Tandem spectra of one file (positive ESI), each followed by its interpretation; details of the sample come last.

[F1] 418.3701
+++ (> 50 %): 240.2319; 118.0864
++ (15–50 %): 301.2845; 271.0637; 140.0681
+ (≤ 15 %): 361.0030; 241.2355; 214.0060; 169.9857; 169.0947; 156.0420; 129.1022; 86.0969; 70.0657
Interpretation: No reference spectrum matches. Formula: undetermined. Low-mass fragments fit 118.0864 C5H12NO2+, 86.0969 C5H12N+, 70.0657 C4H8N+. It comes off at 0.8 min.

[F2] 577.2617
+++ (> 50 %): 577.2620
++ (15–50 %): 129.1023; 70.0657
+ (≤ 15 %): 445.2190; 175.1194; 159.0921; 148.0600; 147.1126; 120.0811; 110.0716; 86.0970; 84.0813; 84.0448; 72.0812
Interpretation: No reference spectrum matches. Candidate ion formulas, none certain: C26H37N6O9+, score 0.10. Low-mass fragments fit 159.0921 C10H11N2+, 147.1126 C6H15N2O2+, 129.1023 C6H13N2O+, 120.0811 C8H10N+, 110.0716 C5H8N3+, 86.0970 C5H12N+, 84.0813 C5H10N+, 84.0448 C4H6NO+, 72.0812 C4H10N+, 70.0657 C4H8N+. Possible markers: 159.0921 (tryptophan immonium), 86.0970 (leucine or isoleucine immonium), 84.0813 (lysine or pipecolate immonium). It comes off at 0.9 min.

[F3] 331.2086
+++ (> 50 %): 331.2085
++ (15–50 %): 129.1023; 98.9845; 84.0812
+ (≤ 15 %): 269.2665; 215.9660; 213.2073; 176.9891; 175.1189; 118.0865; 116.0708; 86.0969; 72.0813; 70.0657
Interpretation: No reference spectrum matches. Formula: undetermined. Low-mass fragments fit 129.1023 C6H13N2O+, 118.0865 C5H12NO2+, 116.0708 C5H10NO2+, 86.0969 C5H12N+, 84.0812 C5H10N+, 72.0813 C4H10N+, 70.0657 C4H8N+. Possible markers: 86.0969 (leucine or isoleucine immonium), 84.0812 (lysine or pipecolate immonium), 70.0657 (proline immonium). It comes off at 1.0 min.

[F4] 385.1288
+++ (> 50 %): 136.0617; 134.0270 [C4H8NO2S+]
++ (15–50 %): 252.0728 [C9H10N5O4+ (loss of C5H11NOS)]; 156.0766 [C6H10N3O2+]; 110.0715 [C5H8N3+]; 70.0657 [C4H8N+]
+ (≤ 15 %): 237.0323; 202.0645 [C7H12N3O2S+ (loss of C7H9N3O3)]; 129.1023 [C6H13N2O+]; 127.0326 [C5H7N2S+]; 88.0219 [C3H6NS+]; 86.0970 [C5H12N+]; 84.0813 [C5H10N+]; 59.0611 [C2H7N2+]
Interpretation: [M+H]+ of C14H20N6O5S; probably S-adenosylhomocysteine, Nc1ncnc2c1ncn2C1OC(CSCCC(N)C(=O)O)C(O)C1O or a near isomer. It comes off at 1.0 min.
Candidates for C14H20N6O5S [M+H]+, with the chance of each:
31% S-adenosylhomocysteine, Nc1ncnc2c1ncn2C1OC(CSCCC(N)C(=O)O)C(O)C1O
69% none of these

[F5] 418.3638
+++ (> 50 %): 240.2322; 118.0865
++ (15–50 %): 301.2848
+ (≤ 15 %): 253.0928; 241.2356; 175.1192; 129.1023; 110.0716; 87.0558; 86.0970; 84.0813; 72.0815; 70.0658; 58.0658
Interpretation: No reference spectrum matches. Candidate ion formulas, none certain: C22H48N3O4+, score 0.51. If C22H48N3O4+: fragments: 301.2848 C17H37N2O2+, 240.2322 C15H30NO+, 129.1023 C6H13N2O+, 118.0865 C5H12NO2+, 110.0716 C5H8N3+, 87.0558 C3H7N2O+, 86.0970 C5H12N+, 84.0813 C5H10N+, 72.0815 C4H10N+, 70.0658 C4H8N+, 58.0658 C3H8N+. It comes off at 1.0 min.

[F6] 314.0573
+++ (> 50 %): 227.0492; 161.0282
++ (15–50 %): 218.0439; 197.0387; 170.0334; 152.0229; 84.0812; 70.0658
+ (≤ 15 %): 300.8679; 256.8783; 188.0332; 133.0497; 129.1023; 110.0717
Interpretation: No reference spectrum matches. Formula: undetermined. Low-mass fragments fit 110.0717 C5H8N3+, 84.0812 C5H10N+, 70.0658 C4H8N+. Possible markers: 84.0812 (lysine or pipecolate immonium), 70.0658 (proline immonium). It comes off at 1.4 min.

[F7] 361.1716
+++ (> 50 %): 315.1339; 201.1234 [C9H17N2O3+ (loss of C5H8N2O4)]; 86.0969 [C5H12N+]
++ (15–50 %): 298.1076; 283.0964; 269.1284; 254.1175; 237.0912; 187.1078 [C8H15N2O3+ (loss of C6H10N2O4)]; 133.0608 [C4H9N2O3+]; 129.1023 [C6H13N2O+]; 84.0813 [C5H10N+]; 72.0814 [C4H10N+]; 70.0658 [C4H8N+]
Interpretation: Likely formula C14H24N4O7 ([M+H]+, ion C14H25N4O7+). It comes off at 1.4 min.

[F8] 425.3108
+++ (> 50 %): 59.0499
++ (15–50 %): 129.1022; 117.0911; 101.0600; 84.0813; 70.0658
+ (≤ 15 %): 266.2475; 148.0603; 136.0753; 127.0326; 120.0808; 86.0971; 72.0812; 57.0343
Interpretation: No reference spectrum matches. Formula: undetermined. Low-mass fragments fit 120.0808 C8H10N+, 117.0911 C6H13O2+, 101.0600 C5H9O2+, 86.0971 C5H12N+, 84.0813 C5H10N+, 72.0812 C4H10N+, 70.0658 C4H8N+, 59.0499 C3H7O+, 57.0343 C3H5O+. Possible markers: 84.0813 (lysine or pipecolate immonium), 70.0658 (proline immonium). It comes off at 1.6 min.

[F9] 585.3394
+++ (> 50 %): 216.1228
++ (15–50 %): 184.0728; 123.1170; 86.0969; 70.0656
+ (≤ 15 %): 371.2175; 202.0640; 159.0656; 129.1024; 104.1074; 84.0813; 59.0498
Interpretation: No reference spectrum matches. Formula: undetermined. Low-mass fragments fit 129.1024 C6H13N2O+, 123.1170 C9H15+, 104.1074 C5H14NO+, 86.0969 C5H12N+, 84.0813 C5H10N+, 70.0656 C4H8N+. Possible markers: 70.0656 (proline immonium). It comes off at 1.7 min.

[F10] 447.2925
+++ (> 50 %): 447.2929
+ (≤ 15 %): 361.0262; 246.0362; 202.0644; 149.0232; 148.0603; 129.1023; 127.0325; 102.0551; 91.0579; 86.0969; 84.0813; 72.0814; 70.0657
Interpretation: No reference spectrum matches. Formula: undetermined. Low-mass fragments fit 129.1023 C6H13N2O+, 102.0551 C4H8NO2+, 86.0969 C5H12N+, 84.0813 C5H10N+, 72.0814 C4H10N+, 70.0657 C4H8N+. Possible markers: 86.0969 (leucine or isoleucine immonium), 84.0813 (lysine or pipecolate immonium), 70.0657 (proline immonium). It comes off at 1.7 min.

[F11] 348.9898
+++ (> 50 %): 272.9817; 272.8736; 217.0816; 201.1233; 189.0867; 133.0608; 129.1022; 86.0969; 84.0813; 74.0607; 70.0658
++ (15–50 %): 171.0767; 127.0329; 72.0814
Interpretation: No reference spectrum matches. Formula: undetermined. Low-mass fragments fit 86.0969 C5H12N+, 84.0813 C5H10N+, 74.0607 C3H8NO+, 72.0814 C4H10N+, 70.0658 C4H8N+. Possible markers: 86.0969 (leucine or isoleucine immonium), 84.0813 (lysine or pipecolate immonium), 70.0658 (proline immonium). It comes off at 1.9 min.

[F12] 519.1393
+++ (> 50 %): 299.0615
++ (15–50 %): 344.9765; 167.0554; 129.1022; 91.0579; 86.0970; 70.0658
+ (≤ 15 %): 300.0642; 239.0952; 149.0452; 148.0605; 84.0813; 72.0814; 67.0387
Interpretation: Likely siloxane background ion. It comes off at 2.1 min.

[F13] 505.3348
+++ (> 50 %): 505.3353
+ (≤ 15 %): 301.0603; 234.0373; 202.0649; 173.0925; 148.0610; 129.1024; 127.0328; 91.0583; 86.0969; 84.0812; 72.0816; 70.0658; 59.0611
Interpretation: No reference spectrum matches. Formula: undetermined. Low-mass fragments fit 173.0925 C7H13N2O3+, 148.0610 C5H10NO4+, 129.1024 C6H13N2O+, 86.0969 C5H12N+, 84.0812 C5H10N+, 72.0816 C4H10N+, 70.0658 C4H8N+, 59.0611 C2H7N2+. Possible markers: 86.0969 (leucine or isoleucine immonium), 84.0812 (lysine or pipecolate immonium), 70.0658 (proline immonium). It comes off at 2.2 min.

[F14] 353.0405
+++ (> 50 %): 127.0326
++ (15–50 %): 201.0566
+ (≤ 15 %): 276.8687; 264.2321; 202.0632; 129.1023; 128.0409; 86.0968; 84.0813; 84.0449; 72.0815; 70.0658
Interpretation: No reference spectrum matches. Candidate ion formulas, none certain: C12H14N2NaO7S+, score 0.10. Low-mass fragments fit 129.1023 C6H13N2O+, 86.0968 C5H12N+, 84.0813 C5H10N+, 72.0815 C4H10N+, 70.0658 C4H8N+. It comes off at 2.2 min.

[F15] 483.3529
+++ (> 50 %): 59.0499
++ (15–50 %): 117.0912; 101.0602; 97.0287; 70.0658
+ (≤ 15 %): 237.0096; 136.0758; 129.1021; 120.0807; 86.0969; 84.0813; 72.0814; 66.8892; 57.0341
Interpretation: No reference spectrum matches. Formula: undetermined. Low-mass fragments fit 136.0758 C8H10NO+, 120.0807 C8H10N+, 117.0912 C6H13O2+, 101.0602 C5H9O2+, 97.0287 C5H5O2+, 86.0969 C5H12N+, 84.0813 C5H10N+, 72.0814 C4H10N+, 70.0658 C4H8N+, 59.0499 C3H7O+, 57.0341 C3H5O+. Possible markers: 70.0658 (proline immonium). It comes off at 2.3 min.

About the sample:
Sample origin: Bathymodiolus azoricus
MS platform: Q Exactive
Preparation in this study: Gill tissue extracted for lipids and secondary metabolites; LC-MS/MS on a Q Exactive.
Material: gill tissue
Project: Bathymodiolus comp
